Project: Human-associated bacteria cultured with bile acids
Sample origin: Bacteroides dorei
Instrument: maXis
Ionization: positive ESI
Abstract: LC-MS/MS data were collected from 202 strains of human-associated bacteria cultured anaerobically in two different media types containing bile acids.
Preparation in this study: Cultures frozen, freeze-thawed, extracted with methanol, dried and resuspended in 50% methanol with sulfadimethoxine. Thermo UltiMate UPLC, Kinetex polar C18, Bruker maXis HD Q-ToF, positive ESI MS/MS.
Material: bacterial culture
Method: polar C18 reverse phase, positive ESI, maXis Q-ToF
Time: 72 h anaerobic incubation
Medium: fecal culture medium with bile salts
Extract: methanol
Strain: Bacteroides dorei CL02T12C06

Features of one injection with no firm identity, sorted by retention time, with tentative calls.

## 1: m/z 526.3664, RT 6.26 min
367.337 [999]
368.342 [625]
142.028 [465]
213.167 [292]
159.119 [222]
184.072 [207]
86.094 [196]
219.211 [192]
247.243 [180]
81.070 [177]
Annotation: Low-mass fragments fit 81.070 C6H9+. No confident formula. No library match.

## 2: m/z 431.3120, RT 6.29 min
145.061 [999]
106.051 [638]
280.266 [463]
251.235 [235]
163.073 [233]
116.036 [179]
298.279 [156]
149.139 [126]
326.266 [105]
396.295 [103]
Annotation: Best ion formula, uncertain: C22H43N2O6+. A better scan would help confirm this.
Peaks:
- 280.266: C18H34NO+
- 145.061: C5H9N2O3+
- 116.036: C4H6NO3+
- 106.051: C3H8NO3+

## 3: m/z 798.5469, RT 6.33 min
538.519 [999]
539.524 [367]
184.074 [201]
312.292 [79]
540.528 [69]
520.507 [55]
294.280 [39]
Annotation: The ion is C40H81NO12P+.

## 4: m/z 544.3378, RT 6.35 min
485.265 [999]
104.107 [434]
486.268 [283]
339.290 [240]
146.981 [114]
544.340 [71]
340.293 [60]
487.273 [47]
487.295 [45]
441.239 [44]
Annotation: Ion C26H52NNaO7P+, likely [M+Na]+ of C26H52NO7P; structure open. Class: Glycerophospholipids.
Peaks:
- 544.340: C26H52NNaO7P+ (precursor)
- 485.265: C23H43NaO7P+ (C3H9N lost)
- 441.239: C21H39NaO6P+
- 104.107: C5H14NO+

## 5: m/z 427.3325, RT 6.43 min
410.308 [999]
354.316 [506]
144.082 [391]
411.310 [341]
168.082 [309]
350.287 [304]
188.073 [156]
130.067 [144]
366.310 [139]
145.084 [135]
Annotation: Ion C27H43N2O2+, likely [M+H]+ of C27H42N2O2; structure open.
Chance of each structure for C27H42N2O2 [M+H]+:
- CCCCCCCCCCCCCCCC1NC(C(=O)O)Cc2c1[nH]c1ccccc21 (in silico), p=21%
- something else, p=79%
Peaks:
- 410.308: C27H40NO2+ (NH3 lost)
- 354.316: C25H40N+ (C2H3NO2 lost)
- 350.287: C25H36N+ (C2H7NO2 lost)
- 168.082: C12H10N+
- 144.082: C10H10N+

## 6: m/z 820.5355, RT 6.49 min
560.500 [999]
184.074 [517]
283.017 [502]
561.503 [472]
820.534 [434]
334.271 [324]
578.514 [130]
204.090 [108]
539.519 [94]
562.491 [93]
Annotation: Likely the lipid PI-Cer 34:0;O3 (C40H80NO12P, [M+Na]+). Another ion of the same compound would help confirm this.
Peaks:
- 820.534: C40H80NNaO12P+ (precursor)
- 578.514: C34H69NNaO4+

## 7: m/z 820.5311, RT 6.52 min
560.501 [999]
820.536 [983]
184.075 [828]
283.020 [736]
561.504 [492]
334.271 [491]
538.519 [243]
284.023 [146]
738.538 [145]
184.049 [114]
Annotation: The ion is C40H80NNaO12P+. Another ion of the same compound would help confirm this.
Peaks:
- 820.536: C40H80NNaO12P+ (precursor)
- 283.020: C6H13NaO9P+

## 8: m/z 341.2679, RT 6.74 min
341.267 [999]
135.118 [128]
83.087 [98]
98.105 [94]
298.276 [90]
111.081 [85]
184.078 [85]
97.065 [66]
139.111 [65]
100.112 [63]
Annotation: Low-mass fragments fit 135.118 C10H15+, 100.112 C6H14N+, 83.087 C6H11+. No confident formula. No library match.

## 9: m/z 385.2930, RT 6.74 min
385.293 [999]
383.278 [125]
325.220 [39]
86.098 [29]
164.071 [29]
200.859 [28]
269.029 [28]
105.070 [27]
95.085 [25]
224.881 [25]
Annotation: Reads as siloxane background ion. A better scan would help confirm this.

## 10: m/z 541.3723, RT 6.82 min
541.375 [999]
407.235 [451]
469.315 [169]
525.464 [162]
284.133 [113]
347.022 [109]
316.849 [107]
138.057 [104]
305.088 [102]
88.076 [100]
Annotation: Low-mass fragments fit 138.057 C7H8NO2+, 88.076 C4H10NO+. No confident formula. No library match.

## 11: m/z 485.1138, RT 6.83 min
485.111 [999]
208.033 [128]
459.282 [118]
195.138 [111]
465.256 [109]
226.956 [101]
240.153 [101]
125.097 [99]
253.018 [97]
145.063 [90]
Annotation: Best ion formula, uncertain: C23H21F3N2NaO3S+. Another ion of the same compound would help confirm this.

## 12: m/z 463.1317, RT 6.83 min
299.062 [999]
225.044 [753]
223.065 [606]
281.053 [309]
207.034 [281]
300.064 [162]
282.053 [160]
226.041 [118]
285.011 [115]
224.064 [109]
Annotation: No confident formula. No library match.

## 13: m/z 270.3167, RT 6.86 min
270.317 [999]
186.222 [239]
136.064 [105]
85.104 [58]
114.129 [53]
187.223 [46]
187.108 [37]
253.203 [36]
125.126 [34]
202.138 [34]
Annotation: The ion is C18H40N+. A better scan would help confirm this.

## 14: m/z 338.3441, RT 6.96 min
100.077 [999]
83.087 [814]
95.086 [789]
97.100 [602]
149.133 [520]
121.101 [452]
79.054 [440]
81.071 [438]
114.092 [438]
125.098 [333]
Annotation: Low-mass fragments fit 121.101 C9H13+, 114.092 C6H12NO+, 100.077 C5H10NO+, 95.086 C7H11+, 83.087 C6H11+, 81.071 C6H9+, 79.054 C6H7+. No confident formula. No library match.
